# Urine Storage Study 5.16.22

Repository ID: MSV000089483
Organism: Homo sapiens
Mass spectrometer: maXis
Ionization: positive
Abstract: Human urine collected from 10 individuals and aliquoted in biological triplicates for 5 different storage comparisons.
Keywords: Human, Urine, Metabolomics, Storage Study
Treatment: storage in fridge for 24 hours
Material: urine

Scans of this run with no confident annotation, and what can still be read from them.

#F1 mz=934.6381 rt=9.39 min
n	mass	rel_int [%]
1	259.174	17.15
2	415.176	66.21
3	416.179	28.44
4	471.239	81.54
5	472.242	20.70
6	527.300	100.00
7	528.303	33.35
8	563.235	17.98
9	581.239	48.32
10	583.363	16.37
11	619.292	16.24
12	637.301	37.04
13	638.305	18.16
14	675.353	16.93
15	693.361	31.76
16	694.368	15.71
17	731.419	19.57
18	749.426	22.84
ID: Tentative composition C56H88NO10+. This scan alone may not settle the call.

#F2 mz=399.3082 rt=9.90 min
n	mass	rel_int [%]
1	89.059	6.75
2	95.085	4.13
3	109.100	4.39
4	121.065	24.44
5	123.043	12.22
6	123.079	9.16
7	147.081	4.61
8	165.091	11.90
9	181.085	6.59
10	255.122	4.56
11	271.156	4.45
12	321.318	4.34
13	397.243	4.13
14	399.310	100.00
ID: Low-mass fragments fit 121.065 C8H9O+, 89.059 C4H9O2+. No formula scored well. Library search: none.

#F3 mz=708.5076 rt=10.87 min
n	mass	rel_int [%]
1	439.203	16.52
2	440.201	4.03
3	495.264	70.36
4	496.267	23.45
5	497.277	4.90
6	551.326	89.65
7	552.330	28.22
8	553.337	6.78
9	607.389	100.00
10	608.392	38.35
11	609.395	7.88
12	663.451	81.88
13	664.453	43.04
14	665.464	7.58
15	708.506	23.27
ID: Losses from the precursor: C2H7N to 663.451. Formula candidates: C40H70NO9+ (67% of fragment height). If right, neutral C40H69NO9, [M+H]+. Under C40H70NO9+: fragments: 665.464 C38H65O9+, 663.451 C38H63O9+, 607.389 C34H55O9+, 551.326 C30H47O9+. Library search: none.

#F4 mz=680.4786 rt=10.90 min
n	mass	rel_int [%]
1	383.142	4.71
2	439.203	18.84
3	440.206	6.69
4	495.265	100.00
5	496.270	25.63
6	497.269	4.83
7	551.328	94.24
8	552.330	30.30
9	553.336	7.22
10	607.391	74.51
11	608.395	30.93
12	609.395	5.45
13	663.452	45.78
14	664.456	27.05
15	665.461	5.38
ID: Losses from the precursor: NH3 to 663.452. Tentative composition C42H67NO4P+. This scan alone may not settle the call.

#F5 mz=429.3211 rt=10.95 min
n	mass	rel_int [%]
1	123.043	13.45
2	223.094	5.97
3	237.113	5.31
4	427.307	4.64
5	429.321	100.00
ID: Tentative composition C24H45O6+. This scan alone may not settle the call.

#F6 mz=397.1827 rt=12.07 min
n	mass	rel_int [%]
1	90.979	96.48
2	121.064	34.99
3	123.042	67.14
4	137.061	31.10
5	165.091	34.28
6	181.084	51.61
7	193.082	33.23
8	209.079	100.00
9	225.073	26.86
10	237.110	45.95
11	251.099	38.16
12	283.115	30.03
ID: Tentative composition C18H30NaO8+. This scan alone may not settle the call. Estimated probability 0.62.

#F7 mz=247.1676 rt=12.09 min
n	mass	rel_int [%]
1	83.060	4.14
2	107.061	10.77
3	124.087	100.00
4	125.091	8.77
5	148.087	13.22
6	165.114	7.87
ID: Tentative composition C12H19N6+. Estimated probability 0.74.

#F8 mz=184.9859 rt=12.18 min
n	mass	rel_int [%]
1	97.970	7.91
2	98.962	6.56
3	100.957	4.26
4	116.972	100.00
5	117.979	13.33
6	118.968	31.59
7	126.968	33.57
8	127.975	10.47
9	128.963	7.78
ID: Likely inorganic or metal-containing ion. Estimated probability 0.80.

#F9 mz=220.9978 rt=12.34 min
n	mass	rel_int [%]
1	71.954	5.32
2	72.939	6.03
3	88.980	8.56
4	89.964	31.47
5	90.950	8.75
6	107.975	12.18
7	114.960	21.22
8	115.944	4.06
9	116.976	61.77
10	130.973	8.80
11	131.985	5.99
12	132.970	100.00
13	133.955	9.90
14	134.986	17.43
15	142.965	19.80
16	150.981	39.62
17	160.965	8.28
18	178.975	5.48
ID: Likely inorganic or metal-containing ion. Estimated probability 0.80.
